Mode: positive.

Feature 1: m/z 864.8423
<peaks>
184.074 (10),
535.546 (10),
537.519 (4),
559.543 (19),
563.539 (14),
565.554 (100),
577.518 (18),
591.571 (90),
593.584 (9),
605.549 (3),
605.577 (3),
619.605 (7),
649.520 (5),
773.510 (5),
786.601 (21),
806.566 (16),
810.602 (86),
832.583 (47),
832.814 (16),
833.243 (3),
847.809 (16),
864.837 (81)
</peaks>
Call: Mass differences fit NH3 to 847.809, CH4O to 832.814. Retention time: 11.3 min.

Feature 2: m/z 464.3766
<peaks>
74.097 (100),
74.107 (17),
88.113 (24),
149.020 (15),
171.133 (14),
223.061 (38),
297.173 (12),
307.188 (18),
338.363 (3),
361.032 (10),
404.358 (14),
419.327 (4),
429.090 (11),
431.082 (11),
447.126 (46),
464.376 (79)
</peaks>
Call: Fragments with one fitting formula: 88.113 C5H14N+, 74.097 C4H12N+. Retention time: 11.3 min.

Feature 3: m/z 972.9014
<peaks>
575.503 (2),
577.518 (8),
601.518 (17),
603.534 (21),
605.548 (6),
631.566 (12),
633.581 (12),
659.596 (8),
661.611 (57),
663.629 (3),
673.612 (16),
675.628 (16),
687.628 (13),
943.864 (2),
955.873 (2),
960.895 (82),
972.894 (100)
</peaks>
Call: Tentative composition C62H118NO6+. Class: Glycerolipids. Retention time: 11.3 min.
Fragment ions: 577.518 C37H69O4+; 601.518 C39H69O4+; 603.534 C39H71O4+; 605.548 C39H73O4+; 631.566 C41H75O4+; 633.581 C41H77O4+; 659.596 C43H79O4+; 661.611 C43H81O4+; 673.612 C44H81O4+; 675.628 C44H83O4+; 687.628 C45H83O4+; 972.894 C62H118NO6+ (precursor)

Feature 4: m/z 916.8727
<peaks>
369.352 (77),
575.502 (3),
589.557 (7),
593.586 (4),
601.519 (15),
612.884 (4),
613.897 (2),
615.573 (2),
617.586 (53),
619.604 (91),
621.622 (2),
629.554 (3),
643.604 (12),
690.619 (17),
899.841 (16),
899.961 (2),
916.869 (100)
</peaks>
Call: Tentative composition C59H114NO5+. Retention time: 11.4 min.
Fragment ions: 369.352 C27H45+; 589.557 C39H73O3+; 617.586 C41H77O3+; 619.604 C41H79O3+; 643.604 C43H79O3+; 690.619 C44H82O5+•; 899.841 C59H111O5+; 916.869 C59H114NO5+ (precursor)

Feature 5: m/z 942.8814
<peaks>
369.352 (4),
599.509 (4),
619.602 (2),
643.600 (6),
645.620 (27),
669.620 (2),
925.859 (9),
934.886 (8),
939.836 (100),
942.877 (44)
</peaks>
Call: Ion formula C61H116NO5+; adduct and structure open. Some main peaks are unassigned, so the spectrum may be mixed. Retention time: 11.4 min.

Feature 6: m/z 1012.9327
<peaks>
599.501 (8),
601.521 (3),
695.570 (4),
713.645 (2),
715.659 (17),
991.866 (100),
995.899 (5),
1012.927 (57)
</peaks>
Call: Ion formula C65H122NO6+; adduct and structure open. Some main peaks are unassigned, so the spectrum may be mixed. Retention time: 11.5 min.

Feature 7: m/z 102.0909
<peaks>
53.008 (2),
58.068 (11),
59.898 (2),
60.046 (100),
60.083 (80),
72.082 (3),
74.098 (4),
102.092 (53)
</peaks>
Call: Tentative composition C5H12NO+. Retention time: 11.5 min.

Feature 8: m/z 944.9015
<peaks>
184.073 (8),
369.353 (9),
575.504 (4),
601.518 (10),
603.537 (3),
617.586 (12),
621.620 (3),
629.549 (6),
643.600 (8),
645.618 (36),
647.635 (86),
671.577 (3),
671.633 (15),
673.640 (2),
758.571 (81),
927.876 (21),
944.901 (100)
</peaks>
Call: Tentative composition C61H118NO5+. Retention time: 11.6 min.
Fragment ions: 369.353 C27H45+; 575.504 C37H67O4+; 617.586 C41H77O3+; 643.600 C43H79O3+; 645.618 C43H81O3+; 647.635 C43H83O3+; 671.633 C45H83O3+; 927.876 C61H115O5+; 944.901 C61H118NO5+ (precursor)

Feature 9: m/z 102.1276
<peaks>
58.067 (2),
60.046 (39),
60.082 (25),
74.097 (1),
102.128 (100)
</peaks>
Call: Tentative composition C6H16N+. Retention time: 11.7 min.

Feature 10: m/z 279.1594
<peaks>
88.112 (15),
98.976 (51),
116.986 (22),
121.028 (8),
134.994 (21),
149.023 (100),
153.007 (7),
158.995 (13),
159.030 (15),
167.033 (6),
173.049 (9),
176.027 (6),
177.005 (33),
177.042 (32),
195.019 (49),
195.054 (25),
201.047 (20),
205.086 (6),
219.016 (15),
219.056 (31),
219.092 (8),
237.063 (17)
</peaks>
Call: C16H23O4+; most likely C16H22O4 as [M+H]+. No structure assigned. Some main peaks are unassigned, so the spectrum may be mixed. Retention time: 11.7 min.

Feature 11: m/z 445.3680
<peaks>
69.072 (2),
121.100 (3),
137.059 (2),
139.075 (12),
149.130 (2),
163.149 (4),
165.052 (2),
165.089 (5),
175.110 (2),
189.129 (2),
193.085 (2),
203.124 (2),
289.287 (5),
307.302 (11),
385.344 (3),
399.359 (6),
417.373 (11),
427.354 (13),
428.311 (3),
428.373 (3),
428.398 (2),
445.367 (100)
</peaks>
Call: Ion formula C29H49O3+; adduct and structure open. A better scan would help confirm this. Retention time: 11.8 min.
Fragment ions: 137.059 C8H9O2+; 139.075 C8H11O2+; 163.149 C12H19+; 193.085 C11H13O3+; 289.287 C21H37+; 385.344 C27H45O+; 417.373 C28H49O2+; 427.354 C29H47O2+; 445.367 C29H49O3+ (precursor)

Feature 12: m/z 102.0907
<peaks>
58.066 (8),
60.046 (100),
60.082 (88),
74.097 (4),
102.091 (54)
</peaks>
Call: Tentative composition C5H12NO+. Retention time: 12.9 min.

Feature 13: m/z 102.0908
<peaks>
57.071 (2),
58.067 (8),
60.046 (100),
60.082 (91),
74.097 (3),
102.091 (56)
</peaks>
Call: Tentative composition C5H12NO+. Retention time: 14.4 min.

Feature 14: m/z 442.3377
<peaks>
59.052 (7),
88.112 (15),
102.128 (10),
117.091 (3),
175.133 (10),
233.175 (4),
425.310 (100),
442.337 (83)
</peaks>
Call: [M+NH4]+ of C21H44O8; probably PPG (7), CC(O)COC(C)COC(C)COC(C)COC(C)COC(C)COC(C)CO or a near isomer. Class: Organooxygen compounds. Retention time: 14.5 min.
Chance of each structure for C21H44O8 [M+NH4]+: PPG (7), CC(O)COC(C)COC(C)COC(C)COC(C)COC(C)COC(C)CO: 20%; CC(O)COCC(C)OCC(C)OCC(C)OCC(C)OCC(C)OCC(C)O: 7%; OCCCOCCCOCCCOCCCOCCCOCCCOCCCO: 6%; none of these: 67%
Fragment ions: 175.133 C9H19O3+; 233.175 C12H25O4+; 425.310 C21H45O8+; 442.337 C21H48NO8+ (precursor)

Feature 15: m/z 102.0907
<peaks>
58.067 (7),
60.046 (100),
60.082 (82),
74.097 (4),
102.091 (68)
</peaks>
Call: Tentative composition C5H12NO+. Retention time: 15.2 min.

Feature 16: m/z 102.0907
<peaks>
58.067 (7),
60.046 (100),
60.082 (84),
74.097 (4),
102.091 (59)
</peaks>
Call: Tentative composition C5H12NO+. Retention time: 15.6 min.

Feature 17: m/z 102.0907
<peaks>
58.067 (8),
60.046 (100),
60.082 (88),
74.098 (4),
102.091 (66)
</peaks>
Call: Tentative composition C5H12NO+. Retention time: 16.6 min.

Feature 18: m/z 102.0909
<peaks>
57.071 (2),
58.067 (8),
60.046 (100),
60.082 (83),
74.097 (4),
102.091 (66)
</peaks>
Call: Tentative composition C5H12NO+. Retention time: 17.1 min.

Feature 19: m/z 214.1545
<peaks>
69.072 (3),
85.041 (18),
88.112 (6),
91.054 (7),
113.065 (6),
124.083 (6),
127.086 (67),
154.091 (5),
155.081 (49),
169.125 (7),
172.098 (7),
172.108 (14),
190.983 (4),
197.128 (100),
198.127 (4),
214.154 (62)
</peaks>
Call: Tentative composition C10H20N3O2+. Retention time: 17.8 min.
Fragment ions: 88.112 C5H14N+; 91.054 C7H7+; 127.086 C6H11N2O+; 155.081 C7H11N2O2+; 172.108 C7H14N3O2+; 197.128 C10H17N2O2+; 214.154 C10H20N3O2+ (precursor)

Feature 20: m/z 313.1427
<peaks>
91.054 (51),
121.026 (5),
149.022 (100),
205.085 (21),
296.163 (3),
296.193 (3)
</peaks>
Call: [M+H]+ of C19H20O4; probably Benzyl butyl phthalate, CCCCOC(=O)c1ccccc1C(=O)OCc1ccccc1 or a near isomer. Class: Benzene and substituted derivatives. Retention time: 18.0 min.
Chance of each structure for C19H20O4 [M+H]+: Benzyl butyl phthalate, CCCCOC(=O)c1ccccc1C(=O)OCc1ccccc1: 45%; none of these: 55%
Fragment ions: 91.054 C7H7+; 149.022 C8H5O3+; 205.085 C12H13O3+

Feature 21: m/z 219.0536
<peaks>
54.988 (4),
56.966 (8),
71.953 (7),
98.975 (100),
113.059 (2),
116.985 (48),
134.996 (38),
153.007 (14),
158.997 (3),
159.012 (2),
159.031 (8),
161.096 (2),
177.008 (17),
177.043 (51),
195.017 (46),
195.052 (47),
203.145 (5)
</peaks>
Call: Mass differences fit C2H2O to 177.043. Formula candidates: C7H12N2O4P+ (score 0.22, explains 64%). Retention time: 18.0 min.

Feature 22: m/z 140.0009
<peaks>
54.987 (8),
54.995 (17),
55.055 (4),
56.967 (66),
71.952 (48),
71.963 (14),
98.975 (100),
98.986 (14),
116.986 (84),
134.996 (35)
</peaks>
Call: Reads as inorganic or metal-containing ion. Retention time: 18.0 min.

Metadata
Sample origin: Mus musculus
Material: plasma
Time: 10 months
Treatment: maternal control diet plus BPA
Study: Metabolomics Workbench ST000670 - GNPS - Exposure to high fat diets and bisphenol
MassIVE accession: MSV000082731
